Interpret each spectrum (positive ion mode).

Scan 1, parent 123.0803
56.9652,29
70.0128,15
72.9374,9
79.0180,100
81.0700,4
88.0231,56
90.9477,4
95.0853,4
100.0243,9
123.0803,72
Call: Ion C8H11O+, likely [M+H]+ of C8H10O; structure open. tR 5.6 min.

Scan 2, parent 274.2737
75.0892,4
88.0759,11 C4H10NO+
144.9332,4
256.2630,8 C16H34NO+
274.2741,100 C16H36NO2+ precursor
Call: [M+H]+ of C16H35NO2; a weak lead is Lauryldiethanolamine, CCCCCCCCCCCCN(CCO)CCO or something close to it. tR 5.9 min.
Possible structures (probability): 0.48 Lauryldiethanolamine, CCCCCCCCCCCCN(CCO)CCO as [M+H]+; 0.06 Palmitic acid, CCCCCCCCCCCCCCCC(=O)O as [M+NH4]+; 0.46 something else

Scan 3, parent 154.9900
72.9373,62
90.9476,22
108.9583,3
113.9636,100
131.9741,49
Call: Reads as inorganic or metal-containing ion. tR 5.9 min.

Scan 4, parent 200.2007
57.0702,6 C4H9+
60.0520,5
64.9777,17
74.0598,5 C3H8NO+
88.0758,16 C4H10NO+
102.0911,10 C5H12NO+
200.2007,100 C12H26NO+ precursor
Call: The ion is C12H26NO+. tR 5.9 min.

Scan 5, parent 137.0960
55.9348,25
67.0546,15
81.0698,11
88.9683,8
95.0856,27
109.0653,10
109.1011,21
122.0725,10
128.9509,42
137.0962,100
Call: The ion is C9H13O+. tR 6.0 min.

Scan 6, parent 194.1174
58.0655,21 C3H8N+
84.9597,2
95.0488,1
107.0491,2
135.0439,60 C8H7O2+
135.0802,2
136.0467,2
171.0340,1
189.0430,3
194.1173,100 C11H16NO2+ precursor
Call: [M]+ of C11H16NO2; best candidate, uncertain: (4-carboxyphenyl)methyl-trimethylazanium, C[N+](C)(C)Cc1ccc(C(=O)O)cc1. tR 6.1 min.
Possible structures for C11H16NO2 [M]+ (probability): 0.57 (4-carboxyphenyl)methyl-trimethylazanium, C[N+](C)(C)Cc1ccc(C(=O)O)cc1; 0.06 (3-carboxyphenyl)methyl-trimethylazanium, C[N+](C)(C)Cc1cccc(C(=O)O)c1; 0.37 something else

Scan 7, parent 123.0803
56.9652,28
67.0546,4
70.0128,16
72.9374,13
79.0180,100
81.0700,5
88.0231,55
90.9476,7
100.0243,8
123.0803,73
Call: Ion C8H11O+, likely [M+H]+ of C8H10O; structure open. tR 6.1 min.

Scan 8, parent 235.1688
57.0703,16 C4H9+
84.9598,2
95.0045,2
122.0805,2
171.0326,2
179.1066,23 C11H15O2+
180.1098,2
212.9463,2
215.1158,2
235.1688,100 C15H23O2+ precursor
Call: Ion C15H23O2+, likely [M+H]+ of C15H22O2; structure open. A better scan would help confirm this. tR 6.2 min.
Possible structures for C15H22O2 [M+H]+ (probability): 0.41 3,5-Ditert-butyl-4-hydroxybenzaldehyde, CC(C)(C)c1cc(C=O)cc(C(C)(C)C)c1O; 0.07 3,5-Di-tert-butylsalicylaldehyde, CC(C)(C)c1cc(C=O)c(O)c(C(C)(C)C)c1; 0.52 something else

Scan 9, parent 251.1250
127.8602,6
193.0831,80 C9H14NaO3+
251.1250,100 C12H20NaO4+ precursor
Call: The ion is C12H20NaO4+. A better scan would help confirm this. tR 6.3 min.

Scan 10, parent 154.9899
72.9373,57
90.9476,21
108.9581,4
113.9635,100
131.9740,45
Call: Reads as inorganic or metal-containing ion. tR 6.4 min.

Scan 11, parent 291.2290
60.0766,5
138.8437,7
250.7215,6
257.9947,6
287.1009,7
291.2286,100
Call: The ion is C17H32NaO2+. This ion alone may not settle the call. tR 6.5 min.

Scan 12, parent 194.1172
58.0655,17 C3H8N+
64.9777,1
84.9597,1
107.0489,4 C7H7O+
111.9683,2
112.9668,1
135.0439,60 C8H7O2+
136.0471,2
189.0442,1
194.1173,100 C11H16NO2+ precursor
Call: [M]+ of C11H16NO2; best candidate, uncertain: (4-carboxyphenyl)methyl-trimethylazanium, C[N+](C)(C)Cc1ccc(C(=O)O)cc1. tR 6.6 min.
Possible structures for C11H16NO2 [M]+ (probability): 0.58 (4-carboxyphenyl)methyl-trimethylazanium, C[N+](C)(C)Cc1ccc(C(=O)O)cc1; 0.06 (3-carboxyphenyl)methyl-trimethylazanium, C[N+](C)(C)Cc1cccc(C(=O)O)c1; 0.36 something else

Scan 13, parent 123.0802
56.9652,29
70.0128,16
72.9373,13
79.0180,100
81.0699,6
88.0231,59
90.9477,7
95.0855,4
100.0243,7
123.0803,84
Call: Ion C8H11O+, likely [M+H]+ of C8H10O; structure open. tR 6.6 min.

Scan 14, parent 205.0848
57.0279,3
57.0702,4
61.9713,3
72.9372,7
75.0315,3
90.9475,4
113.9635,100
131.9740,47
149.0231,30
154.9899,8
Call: Tentative composition C12H13O3+. A better scan would help confirm this. Much of the strong signal is not assigned to this ion. tR 6.7 min.

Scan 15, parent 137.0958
55.9347,36
67.0545,11 C5H7+
70.9417,8
81.0700,14 C6H9+
95.0855,34 C7H11+
109.0647,11 C7H9O+
109.1013,17 C8H13+
122.0723,13 C8H10O+•
128.9503,30
137.0963,100 C9H13O+ precursor
Call: The ion is C9H13O+. tR 6.9 min.

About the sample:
MS platform: Q Exactive
Run type: blank
Method: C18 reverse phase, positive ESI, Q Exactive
Project: SD Zoo - Rhino fecal samples 2019
